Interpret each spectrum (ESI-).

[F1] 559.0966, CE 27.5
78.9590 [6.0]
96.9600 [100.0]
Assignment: Likely inorganic or metal-containing ion. Confidence 0.65.

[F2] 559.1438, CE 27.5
59.0139 [28.7] C2H3O2-
71.0138 [18.2] C3H3O2-
85.0297 [18.1] C4H5O2-
101.0607 [61.6] C5H9O2-
113.0247 [20.3] C5H5O3-
160.0406 [19.2]
162.0563 [75.7]
169.0142 [89.5] C7H5O5-
184.0377 [87.5] C8H8O5-•
199.0614 [92.9] C9H11O5-
206.0463 [37.2]
351.1296 [59.7] C14H23O10-
352.1333 [44.1]
361.1145 [100.0] C15H21O10-
Assignment: Tentative composition C21H32ClO15-. Confidence 0.50.

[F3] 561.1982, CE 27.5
59.0139 [8.4] C2H3O2-
117.0345 [28.8] C8H5O-
119.0502 [35.4] C8H7O-
144.0455 [18.5]
145.0296 [100.0] C9H5O2-
146.0613 [56.5]
161.0606 [10.7] C10H9O2-
163.0402 [31.4] C9H7O3-
190.0511 [57.1]
191.1084 [16.5] C12H15O2-
205.0504 [11.6] C11H9O4-
415.1609 [26.0] C19H27O10-
517.2073 [10.0] C27H33O10-
561.1983 [61.8] C28H33O12- (precursor)
Assignment: Likely formula C28H34O12 ([M-H]-, ion C28H33O12-). Confidence 0.76.

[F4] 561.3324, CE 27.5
68.9958 [16.7]
78.9590 [16.5] O3P-
112.9861 [14.0]
152.9960 [3.7]
224.0695 [5.7] C7H15NO5P-
279.2329 [100.0] C18H31O2-
447.2520 [4.1] C22H40O7P-
504.3106 [49.6] C25H47NO7P-
Assignment: Tentative composition C27H50N2O8P-. Confidence 0.50.
Candidates for C27H51N2O8P [M-H]-, with the chance of each: 13% CCCCCC=CCC=CCCCCCCCC(=O)OCC(COP(=O)(O)OCCN(C)C)OC(=O)NC (in silico); 87% not listed

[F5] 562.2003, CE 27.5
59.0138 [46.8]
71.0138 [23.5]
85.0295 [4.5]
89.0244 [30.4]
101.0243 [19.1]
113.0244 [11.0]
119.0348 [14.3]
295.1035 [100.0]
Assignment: Fragments with one fitting formula: 119.0348 C4H7O4-, 113.0244 C5H5O3-, 101.0243 C4H5O3-, 89.0244 C3H5O3-, 71.0138 C3H3O2-, 59.0138 C2H3O2-.

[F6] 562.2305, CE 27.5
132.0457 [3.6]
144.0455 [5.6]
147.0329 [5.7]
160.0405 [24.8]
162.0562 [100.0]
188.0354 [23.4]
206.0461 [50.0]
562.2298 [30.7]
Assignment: Tentative formulas, best first: C28H36NO11- (88% of fragment height).

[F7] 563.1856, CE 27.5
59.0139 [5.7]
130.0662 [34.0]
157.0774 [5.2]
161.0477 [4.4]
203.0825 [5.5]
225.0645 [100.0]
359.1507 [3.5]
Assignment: Fragments with one fitting formula: 157.0774 C10H9N2-, 130.0662 C9H8N-, 59.0139 C2H3O2-. Tentative formulas, best first: C30H31N2O7S- (94% of fragment height).

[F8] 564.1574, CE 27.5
59.0138 [12.5] C2H3O2-
71.0138 [10.2] C3H3O2-
72.9930 [5.8] C2HO3-
89.0244 [10.6] C3H5O3-
101.0243 [7.8] C4H5O3-
113.0244 [4.3] C5H5O3-
136.0040 [4.9]
138.0196 [5.6] C6H4NO3-
148.0039 [3.3]
163.9989 [100.0]
179.0223 [97.6] C8H5NO4-•
194.0458 [63.3] C9H8NO4-
222.0406 [11.8] C10H8NO5-
Assignment: Tentative composition C22H30NO16-. Confidence 0.56.

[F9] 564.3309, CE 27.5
59.0138 [21.4] C2H3O2-
61.9883 [3.1]
78.9589 [22.5] O3P-
152.9959 [7.9] C3H6O5P-
168.0433 [4.2] C4H11NO4P-
224.0693 [7.9] C7H15NO5P-
265.2173 [100.0] C17H29O2-
279.2330 [17.1] C18H31O2-
490.2947 [58.9] C24H45NO7P-
507.2744 [7.7]
Assignment: Tentatively the lipid LPC 17:2 (C25H48NO7P, [M+CH3COO]-). Confidence 0.60.

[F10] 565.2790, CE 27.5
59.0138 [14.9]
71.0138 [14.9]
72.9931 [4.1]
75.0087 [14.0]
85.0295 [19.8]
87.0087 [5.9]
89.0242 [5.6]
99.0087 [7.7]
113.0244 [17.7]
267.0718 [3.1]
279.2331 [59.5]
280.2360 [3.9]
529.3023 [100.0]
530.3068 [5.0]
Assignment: Precursor loses HCl to 529.3023. Fragments with one fitting formula: 113.0244 C5H5O3-, 99.0087 C4H3O3-, 89.0242 C3H5O3-, 87.0087 C3H3O3-, 85.0295 C4H5O2-, 75.0087 C2H3O3-, 71.0138 C3H3O2-, 59.0138 C2H3O2-.

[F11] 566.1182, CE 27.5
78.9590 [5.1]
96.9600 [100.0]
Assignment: Likely inorganic or metal-containing ion. Confidence 0.65.

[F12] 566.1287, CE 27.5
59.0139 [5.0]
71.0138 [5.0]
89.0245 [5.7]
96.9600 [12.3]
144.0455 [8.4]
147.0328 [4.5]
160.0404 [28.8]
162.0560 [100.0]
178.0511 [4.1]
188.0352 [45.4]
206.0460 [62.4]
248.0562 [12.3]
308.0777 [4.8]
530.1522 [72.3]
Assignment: Precursor loses HCl to 530.1522. Fragments with one fitting formula: 89.0245 C3H5O3-.

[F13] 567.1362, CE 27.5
93.0346 [19.1] C6H5O-
96.9601 [21.4]
108.0218 [49.9] C6H4O2-•
109.0296 [12.9] C6H5O2-
137.0244 [23.2] C7H5O3-
152.0116 [100.0] C7H4O4-•
153.0198 [4.2] C7H5O4-
163.0399 [3.8]
429.1038 [11.6] C18H21O12-
447.1147 [11.2] C18H23O13-
567.1360 [61.6] C25H27O15- (precursor)
Assignment: Tentatively O=C(OCC1(O)COC(OC2C(Oc3ccc(O)c(C(=O)O)c3)OC(CO)C(O)C2O)C1O)c1ccc(O)cc1 or a related isomer (C25H28O15, [M-H]-). Confidence 0.53.
Candidates for C25H28O15 [M-H]-, with the chance of each: 53% O=C(OCC1(O)COC(OC2C(Oc3ccc(O)c(C(=O)O)c3)OC(CO)C(O)C2O)C1O)c1ccc(O)cc1; 47% not listed

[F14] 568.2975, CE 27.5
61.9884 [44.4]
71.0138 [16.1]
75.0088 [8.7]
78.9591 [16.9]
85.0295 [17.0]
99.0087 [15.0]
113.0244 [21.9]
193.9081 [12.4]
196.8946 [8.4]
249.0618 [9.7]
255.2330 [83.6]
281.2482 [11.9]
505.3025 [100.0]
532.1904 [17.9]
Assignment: Tentative formulas, best first: C25H46NO13- (76% of fragment height). If C25H46NO13-: main product ions: 281.2482 C18H33O2-, 255.2330 C16H31O2-, 249.0618 C9H13O8-, 113.0244 C5H5O3-, 99.0087 C4H3O3-, 85.0295 C4H5O2-, 75.0088 C2H3O3-, 71.0138 C3H3O2-.

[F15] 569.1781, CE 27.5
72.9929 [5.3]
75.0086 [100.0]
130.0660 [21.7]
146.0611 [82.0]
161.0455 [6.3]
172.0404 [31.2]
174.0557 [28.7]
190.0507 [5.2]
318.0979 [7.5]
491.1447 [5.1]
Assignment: Fragments with one fitting formula: 161.0455 C6H9O5-, 130.0660 C9H8N-, 75.0086 C2H3O3-, 72.9929 C2HO3-. Tentative formulas, best first: C28H29N2O11- (90% of fragment height).

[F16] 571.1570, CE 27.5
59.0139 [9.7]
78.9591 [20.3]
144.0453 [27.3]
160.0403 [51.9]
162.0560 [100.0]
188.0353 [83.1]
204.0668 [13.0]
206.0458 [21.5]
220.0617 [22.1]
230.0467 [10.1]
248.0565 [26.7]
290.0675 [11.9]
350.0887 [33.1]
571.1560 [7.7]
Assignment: Fragments with one fitting formula: 59.0139 C2H3O2-. Tentative formulas, best first: C19H33N4O12P2- (100% of fragment height).

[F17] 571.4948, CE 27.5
241.2175 [100.0] C15H29O2-
Assignment: Tentative composition C34H67O6-. Confidence 0.60.

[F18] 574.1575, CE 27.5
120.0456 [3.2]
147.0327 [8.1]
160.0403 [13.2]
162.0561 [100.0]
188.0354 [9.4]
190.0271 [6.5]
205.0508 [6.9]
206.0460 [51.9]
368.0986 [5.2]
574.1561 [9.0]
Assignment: Tentative formulas, best first: C27H28NO13- (100% of fragment height); C28H32NO8S2- (100% of fragment height). The first would be C27H29NO13 as [M-H]-. If C27H28NO13-: fragments: 368.0986 C16H18NO9-, 206.0460 C10H8NO4-, 205.0508 C11H9O4-, 188.0354 C10H6NO3-, 162.0561 C9H8NO2-, 160.0403 C9H6NO2-.

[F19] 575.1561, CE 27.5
117.0346 [14.2] C8H5O-
119.0501 [100.0] C8H7O-
121.0295 [28.7] C7H5O2-
145.0294 [52.2] C9H5O2-
163.0400 [86.3] C9H7O3-
191.0347 [6.3] C10H7O4-
219.0666 [6.7] C12H11O4-
237.0766 [5.2] C12H13O5-
383.1138 [95.9] C21H19O7-
Assignment: Tentative composition C31H27O11-. Confidence 0.82.

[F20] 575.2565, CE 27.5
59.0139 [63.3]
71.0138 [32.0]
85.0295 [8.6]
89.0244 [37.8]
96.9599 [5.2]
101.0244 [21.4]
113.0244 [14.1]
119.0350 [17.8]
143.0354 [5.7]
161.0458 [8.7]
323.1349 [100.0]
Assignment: Tentative formulas, best first: C23H43O16- (93% of fragment height); C24H39N4O12- (93% of fragment height). The first would be C22H42O14 as [M+HCOO]-. If C23H43O16-: main product ions: 323.1349 C13H23O9-, 161.0458 C6H9O5-, 143.0354 C6H7O4-, 119.0350 C4H7O4-, 113.0244 C5H5O3-, 101.0244 C4H5O3-, 89.0244 C3H5O3-, 85.0295 C4H5O2-, 71.0138 C3H3O2-, 59.0139 C2H3O2-.

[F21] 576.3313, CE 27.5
59.0139 [20.0] C2H3O2-
78.9590 [7.5] O3P-
242.0801 [3.1]
277.2173 [100.0] C18H29O2-
278.2205 [3.1]
502.2948 [35.3] C25H45NO7P-
Assignment: Likely formula C26H48NO7P ([M+CH3COO]-, ion C28H51NO9P-). Confidence 0.85.

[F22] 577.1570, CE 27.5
61.9882 [6.0]
133.0292 [11.9] C8H5O2-
134.0372 [6.1] C8H6O2-•
161.0244 [30.6] C9H5O3-
162.0560 [13.9]
298.0482 [6.0] C16H10O6-•
311.0567 [24.4] C17H11O6-
312.0644 [55.2] C17H12O6-•
323.0550 [6.6] C18H11O6-
339.0528 [7.3]
341.0670 [6.0] C18H13O7-
383.0782 [34.0]
413.0885 [22.5] C21H17O9-
577.1566 [100.0] C27H29O14- (precursor)
Assignment: Tentative composition C27H29O14-. Confidence 0.80.

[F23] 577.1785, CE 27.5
59.0139 [15.0] C2H3O2-
71.0138 [14.0] C3H3O2-
89.0244 [10.7] C3H5O3-
101.0244 [8.2] C4H5O3-
116.9286 [13.7]
132.0219 [11.7]
134.0373 [68.1] C8H6O2-•
149.0607 [10.3] C9H9O2-
160.0166 [76.8]
175.0400 [100.0] C10H7O3-
191.0714 [7.6] C11H11O3-
193.0507 [63.3] C10H9O4-
235.0614 [21.6] C12H11O5-
517.1568 [96.9] C22H29O14-
Assignment: Likely formula C22H30O14 ([M+CH3COO]-, ion C24H33O16-). Confidence 0.96.
Candidates for C22H30O14 [M+CH3COO]-, with the chance of each: 15% Arillatose B, COc1cc(C=CC(=O)OCC2OC(OC3(CO)OC(CO)C(O)C3O)C(O)C(O)C2O)ccc1O; 85% not listed

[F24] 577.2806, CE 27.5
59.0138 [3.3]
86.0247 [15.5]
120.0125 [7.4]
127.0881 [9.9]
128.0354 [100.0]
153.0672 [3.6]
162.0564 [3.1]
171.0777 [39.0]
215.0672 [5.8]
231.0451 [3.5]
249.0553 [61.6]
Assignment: Fragments with one fitting formula: 171.0777 C7H11N2O3-, 128.0354 C5H6NO3-, 86.0247 C3H4NO2-.

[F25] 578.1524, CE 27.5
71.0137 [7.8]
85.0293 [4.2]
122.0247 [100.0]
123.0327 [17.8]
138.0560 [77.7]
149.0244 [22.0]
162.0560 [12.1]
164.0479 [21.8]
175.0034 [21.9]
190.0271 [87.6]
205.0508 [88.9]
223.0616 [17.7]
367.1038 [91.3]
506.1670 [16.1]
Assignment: Tentative formulas, best first: C26H28NO14- (100% of fragment height); C27H32NO9S2- (100% of fragment height). The first would be C26H29NO14 as [M-H]-. If C26H28NO14-: assigned ions: 506.1670 C24H28NO11-, 367.1038 C17H19O9-, 223.0616 C11H11O5-, 205.0508 C11H9O4-, 162.0560 C9H8NO2-, 149.0244 C8H5O3-, 138.0560 C7H8NO2-, 122.0247 C6H4NO2-, 85.0293 C4H5O2-, 71.0137 C3H3O2-.

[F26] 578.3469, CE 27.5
59.0139 [16.4] C2H3O2-
78.9589 [6.0] O3P-
279.2330 [100.0] C18H31O2-
504.3100 [30.5] C25H47NO7P-
Assignment: Tentatively the lipid LPC 18:2 (C26H50NO7P, [M+CH3COO]-). Confidence 0.50.

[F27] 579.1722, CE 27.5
93.0343 [18.6] C6H5O-
108.0221 [6.8]
109.0293 [7.2] C6H5O2-
117.0346 [9.1] C8H5O-
134.0373 [100.0] C8H6O2-•
137.0244 [26.5] C7H5O3-
149.0605 [9.6] C9H9O2-
160.0162 [9.6]
162.0558 [10.8]
165.0557 [8.8] C9H9O3-
175.0403 [12.2] C10H7O3-
188.0346 [7.5]
193.0504 [84.8] C10H9O4-
579.1649 [10.2] C27H31O14- (precursor)
Assignment: Likely formula C27H32O14 ([M-H]-, ion C27H31O14-). Confidence 0.82.
Candidates for C27H32O14 [M-H]-, with the chance of each: 8% COC(=O)C1=COC(OC2OC(CO)C(O)C(O)C2O)C2C(CO)=CC(OC(=O)C=Cc3ccc(O)c(OC)c3)C12; 6% COc1cc(C=CC(=O)OCC2(O)COC(OCC3OC(Oc4ccc(O)cc4)C(O)C(O)C3O)C2O)ccc1O (in silico); 86% not listed

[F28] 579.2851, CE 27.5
71.0138 [7.6] C3H3O2-
78.9859 [6.1] CH3O2S-
79.9574 [11.1]
80.9651 [74.8] HO3S-
94.9808 [16.5] CH3O3S-
106.9808 [3.7] C2H3O3S-
122.9758 [5.3] C2H3O4S-
125.0242 [3.6] C6H5O3-
134.9760 [5.3] C3H3O4S-
148.9914 [7.3] C4H5O4S-
152.9861 [7.2] C3H5O5S-
164.9863 [12.1] C4H5O5S-
225.0077 [16.5] C6H9O7S-
579.2852 [100.0] C27H47O11S- (precursor)
Assignment: Probably SQMG 18:2, C27H48O11S, as [M-H]-. Confidence 0.85.

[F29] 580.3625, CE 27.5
59.0139 [15.3] C2H3O2-
78.9590 [5.9] O3P-
281.2487 [100.0] C18H33O2-
506.3253 [28.4] C25H49NO7P-
Assignment: Tentatively the lipid LPC 18:1 (C26H52NO7P, [M+CH3COO]-). Confidence 0.58.

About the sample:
Study organism: Zea mays
Instrument: Q Exactive
Dataset: Reference metabolome of Zea mays, several tissues, redundant spectra removed
